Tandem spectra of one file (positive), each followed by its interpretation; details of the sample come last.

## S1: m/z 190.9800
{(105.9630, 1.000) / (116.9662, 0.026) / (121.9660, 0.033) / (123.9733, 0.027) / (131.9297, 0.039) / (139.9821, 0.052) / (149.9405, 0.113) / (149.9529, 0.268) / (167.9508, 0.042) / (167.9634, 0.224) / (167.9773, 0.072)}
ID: Likely inorganic or metal-containing ion. Estimated probability 0.80. RT = 32 s

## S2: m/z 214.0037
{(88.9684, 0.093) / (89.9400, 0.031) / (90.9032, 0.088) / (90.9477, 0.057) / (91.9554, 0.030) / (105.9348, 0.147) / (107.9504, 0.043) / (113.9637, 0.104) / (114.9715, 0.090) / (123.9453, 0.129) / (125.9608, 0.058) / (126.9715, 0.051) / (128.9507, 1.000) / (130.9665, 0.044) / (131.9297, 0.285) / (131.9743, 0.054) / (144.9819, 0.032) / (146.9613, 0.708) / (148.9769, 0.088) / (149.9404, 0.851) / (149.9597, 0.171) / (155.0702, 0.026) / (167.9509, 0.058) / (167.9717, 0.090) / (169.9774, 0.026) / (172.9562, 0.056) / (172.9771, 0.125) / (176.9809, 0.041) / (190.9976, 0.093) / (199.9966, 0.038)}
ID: Likely inorganic or metal-containing ion. Estimated probability 0.80. RT = 40 s

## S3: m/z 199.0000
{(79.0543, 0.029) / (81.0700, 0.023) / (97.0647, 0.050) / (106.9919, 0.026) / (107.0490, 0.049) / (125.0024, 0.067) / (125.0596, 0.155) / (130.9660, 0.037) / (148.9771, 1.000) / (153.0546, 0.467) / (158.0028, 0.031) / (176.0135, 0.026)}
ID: Unknown. RT = 35 s

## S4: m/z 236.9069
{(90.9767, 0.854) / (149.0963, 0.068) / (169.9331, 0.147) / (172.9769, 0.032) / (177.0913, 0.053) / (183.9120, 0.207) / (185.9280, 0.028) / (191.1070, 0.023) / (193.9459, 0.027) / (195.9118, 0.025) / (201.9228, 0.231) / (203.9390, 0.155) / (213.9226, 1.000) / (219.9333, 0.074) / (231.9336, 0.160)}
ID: Likely inorganic or metal-containing ion. Estimated probability 0.80. RT = 36 s

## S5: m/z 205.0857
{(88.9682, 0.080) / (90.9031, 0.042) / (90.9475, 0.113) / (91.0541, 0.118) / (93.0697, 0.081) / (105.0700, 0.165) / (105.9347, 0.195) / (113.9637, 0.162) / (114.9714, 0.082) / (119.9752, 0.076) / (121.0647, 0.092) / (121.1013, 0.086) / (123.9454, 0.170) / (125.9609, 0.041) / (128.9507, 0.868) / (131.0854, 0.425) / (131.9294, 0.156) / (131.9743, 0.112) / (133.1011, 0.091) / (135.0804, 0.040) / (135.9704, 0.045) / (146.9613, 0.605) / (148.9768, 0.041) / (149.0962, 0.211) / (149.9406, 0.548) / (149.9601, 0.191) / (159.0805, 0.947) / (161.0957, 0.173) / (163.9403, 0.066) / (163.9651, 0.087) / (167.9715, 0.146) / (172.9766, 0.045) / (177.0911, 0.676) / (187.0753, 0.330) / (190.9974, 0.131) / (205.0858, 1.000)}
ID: The ion is C12H13O3+. RT = 43 s

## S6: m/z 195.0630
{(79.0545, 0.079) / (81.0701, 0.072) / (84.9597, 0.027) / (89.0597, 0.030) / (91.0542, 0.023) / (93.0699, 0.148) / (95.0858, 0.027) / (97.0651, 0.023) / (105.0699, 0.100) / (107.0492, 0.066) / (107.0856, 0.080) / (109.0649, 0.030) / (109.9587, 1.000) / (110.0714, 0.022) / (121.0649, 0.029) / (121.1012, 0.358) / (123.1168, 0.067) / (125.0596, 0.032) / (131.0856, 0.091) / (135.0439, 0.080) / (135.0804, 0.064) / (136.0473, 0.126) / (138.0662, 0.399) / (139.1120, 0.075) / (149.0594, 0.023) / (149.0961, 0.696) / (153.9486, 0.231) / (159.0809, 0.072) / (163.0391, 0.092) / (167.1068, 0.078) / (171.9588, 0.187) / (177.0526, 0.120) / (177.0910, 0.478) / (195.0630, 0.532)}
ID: The ion is C8H12NaO4+. Another ion of the same compound would help confirm this. Some main peaks are unassigned, so the spectrum may be mixed. RT = 35 s

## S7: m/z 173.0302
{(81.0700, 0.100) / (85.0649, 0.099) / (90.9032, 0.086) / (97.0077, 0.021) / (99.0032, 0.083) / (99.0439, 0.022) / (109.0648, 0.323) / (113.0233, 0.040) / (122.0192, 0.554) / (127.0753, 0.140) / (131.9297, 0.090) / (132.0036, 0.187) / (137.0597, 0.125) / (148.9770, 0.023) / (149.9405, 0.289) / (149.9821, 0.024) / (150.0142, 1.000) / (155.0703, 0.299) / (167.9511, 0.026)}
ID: Not annotated. RT = 34 s

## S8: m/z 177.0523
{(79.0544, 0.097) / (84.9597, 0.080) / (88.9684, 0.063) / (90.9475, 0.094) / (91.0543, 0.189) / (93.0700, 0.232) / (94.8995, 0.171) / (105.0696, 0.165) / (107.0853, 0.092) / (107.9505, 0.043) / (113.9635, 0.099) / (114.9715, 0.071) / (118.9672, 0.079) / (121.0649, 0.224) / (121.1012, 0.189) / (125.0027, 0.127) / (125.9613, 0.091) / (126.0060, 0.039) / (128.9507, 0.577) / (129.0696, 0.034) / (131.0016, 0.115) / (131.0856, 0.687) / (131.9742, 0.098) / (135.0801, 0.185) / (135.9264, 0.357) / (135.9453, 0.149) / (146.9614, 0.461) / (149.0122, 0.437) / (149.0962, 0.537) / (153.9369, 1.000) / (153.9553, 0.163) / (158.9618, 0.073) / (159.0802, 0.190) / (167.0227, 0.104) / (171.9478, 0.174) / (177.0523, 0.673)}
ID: The ion is C8H10NaO3+. Another ion of the same compound would help confirm this. Some main peaks are unassigned, so the spectrum may be mixed. RT = 39 s

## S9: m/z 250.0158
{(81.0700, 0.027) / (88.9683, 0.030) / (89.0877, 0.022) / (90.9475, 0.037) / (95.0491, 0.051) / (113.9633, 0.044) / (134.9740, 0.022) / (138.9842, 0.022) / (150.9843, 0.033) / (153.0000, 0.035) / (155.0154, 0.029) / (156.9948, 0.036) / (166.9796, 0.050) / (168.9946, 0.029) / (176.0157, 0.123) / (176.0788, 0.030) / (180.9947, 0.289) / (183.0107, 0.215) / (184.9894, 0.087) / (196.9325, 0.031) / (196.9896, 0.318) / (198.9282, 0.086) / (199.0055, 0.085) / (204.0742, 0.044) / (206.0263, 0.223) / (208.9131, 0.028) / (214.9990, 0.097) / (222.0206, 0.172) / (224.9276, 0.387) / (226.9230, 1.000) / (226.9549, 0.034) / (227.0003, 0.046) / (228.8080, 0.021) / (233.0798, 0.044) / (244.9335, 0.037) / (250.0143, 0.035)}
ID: Neutral losses: CO to 222.0206, CO2 to 206.0263, C2H2O3 to 176.0157. RT = 45 s

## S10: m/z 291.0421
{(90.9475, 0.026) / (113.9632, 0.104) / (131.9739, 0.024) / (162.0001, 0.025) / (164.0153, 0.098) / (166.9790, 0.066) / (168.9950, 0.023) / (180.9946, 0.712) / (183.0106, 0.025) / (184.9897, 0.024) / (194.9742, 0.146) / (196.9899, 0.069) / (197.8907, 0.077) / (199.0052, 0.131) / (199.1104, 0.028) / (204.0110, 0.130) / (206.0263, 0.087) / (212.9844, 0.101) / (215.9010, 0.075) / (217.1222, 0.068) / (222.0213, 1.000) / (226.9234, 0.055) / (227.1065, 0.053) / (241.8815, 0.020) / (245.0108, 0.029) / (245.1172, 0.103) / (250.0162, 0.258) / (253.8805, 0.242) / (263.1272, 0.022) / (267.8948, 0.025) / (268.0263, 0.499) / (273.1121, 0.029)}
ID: Likely iron adduct ion: FeC12H15N2O3+. Estimated probability 0.77. RT = 41 s

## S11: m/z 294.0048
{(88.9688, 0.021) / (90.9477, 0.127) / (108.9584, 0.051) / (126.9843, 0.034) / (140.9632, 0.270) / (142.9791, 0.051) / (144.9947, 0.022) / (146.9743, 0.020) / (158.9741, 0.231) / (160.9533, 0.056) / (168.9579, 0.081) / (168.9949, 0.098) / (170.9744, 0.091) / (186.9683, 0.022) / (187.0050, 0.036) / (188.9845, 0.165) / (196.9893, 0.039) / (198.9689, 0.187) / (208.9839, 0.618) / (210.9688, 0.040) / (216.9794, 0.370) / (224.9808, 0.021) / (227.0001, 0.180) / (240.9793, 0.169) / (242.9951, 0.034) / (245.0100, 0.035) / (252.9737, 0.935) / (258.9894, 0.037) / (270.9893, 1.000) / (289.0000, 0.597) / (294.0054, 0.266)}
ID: Likely inorganic or metal-containing ion. Estimated probability 0.80. RT = 32 s

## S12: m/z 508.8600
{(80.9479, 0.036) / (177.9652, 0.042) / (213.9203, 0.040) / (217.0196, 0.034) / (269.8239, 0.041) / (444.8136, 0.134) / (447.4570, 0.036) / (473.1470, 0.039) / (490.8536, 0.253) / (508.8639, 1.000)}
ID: Likely inorganic or metal-containing ion. Estimated probability 0.65. RT = 37 s

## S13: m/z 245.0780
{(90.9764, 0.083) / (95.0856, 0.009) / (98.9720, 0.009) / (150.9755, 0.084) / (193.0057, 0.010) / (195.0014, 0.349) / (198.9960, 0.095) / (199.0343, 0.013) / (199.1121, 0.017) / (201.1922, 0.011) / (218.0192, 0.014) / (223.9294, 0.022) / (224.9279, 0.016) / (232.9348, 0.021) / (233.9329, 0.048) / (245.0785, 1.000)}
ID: The ion is C12H14NaO4+. Another ion of the same compound would help confirm this. RT = 36 s

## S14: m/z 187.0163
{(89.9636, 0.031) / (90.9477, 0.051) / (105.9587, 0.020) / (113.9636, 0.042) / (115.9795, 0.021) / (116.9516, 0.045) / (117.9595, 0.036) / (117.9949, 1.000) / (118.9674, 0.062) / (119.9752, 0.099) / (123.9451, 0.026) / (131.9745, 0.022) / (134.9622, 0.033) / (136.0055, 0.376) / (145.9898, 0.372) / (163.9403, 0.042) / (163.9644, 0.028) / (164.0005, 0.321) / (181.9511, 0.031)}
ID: Likely inorganic or metal-containing ion. Estimated probability 0.65. RT = 22 s

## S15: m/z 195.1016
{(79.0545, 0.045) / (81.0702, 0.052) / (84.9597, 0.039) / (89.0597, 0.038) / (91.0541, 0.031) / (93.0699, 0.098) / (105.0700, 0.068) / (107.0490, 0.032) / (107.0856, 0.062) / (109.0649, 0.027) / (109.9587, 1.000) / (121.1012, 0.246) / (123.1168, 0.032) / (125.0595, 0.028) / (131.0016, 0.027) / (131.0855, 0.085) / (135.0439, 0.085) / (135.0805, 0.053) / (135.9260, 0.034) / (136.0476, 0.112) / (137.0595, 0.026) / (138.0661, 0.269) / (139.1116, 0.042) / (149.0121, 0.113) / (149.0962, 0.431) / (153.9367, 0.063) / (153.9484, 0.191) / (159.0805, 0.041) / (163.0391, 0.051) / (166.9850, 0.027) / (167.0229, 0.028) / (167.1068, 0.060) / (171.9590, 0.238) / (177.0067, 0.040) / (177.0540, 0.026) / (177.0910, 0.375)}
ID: Ion C11H15O3+, likely [M+H]+ of C11H14O3; structure open. RT = 38 s

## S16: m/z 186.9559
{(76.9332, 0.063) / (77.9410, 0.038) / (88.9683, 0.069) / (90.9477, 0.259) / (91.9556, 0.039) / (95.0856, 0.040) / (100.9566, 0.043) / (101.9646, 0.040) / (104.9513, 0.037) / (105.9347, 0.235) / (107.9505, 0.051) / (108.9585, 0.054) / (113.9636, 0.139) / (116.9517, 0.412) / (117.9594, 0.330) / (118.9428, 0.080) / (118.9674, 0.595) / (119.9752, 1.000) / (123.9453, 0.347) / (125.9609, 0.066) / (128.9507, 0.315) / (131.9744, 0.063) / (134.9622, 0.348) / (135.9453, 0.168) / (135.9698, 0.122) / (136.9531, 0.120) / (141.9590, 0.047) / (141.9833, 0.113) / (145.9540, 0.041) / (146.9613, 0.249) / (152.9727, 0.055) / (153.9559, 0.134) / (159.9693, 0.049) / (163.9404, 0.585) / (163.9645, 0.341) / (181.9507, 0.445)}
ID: Likely inorganic or metal-containing ion. Estimated probability 0.80. RT = 32 s

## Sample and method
Mass spectrometer: Q Exactive
Method: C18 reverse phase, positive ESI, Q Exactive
Run type: blank
Project: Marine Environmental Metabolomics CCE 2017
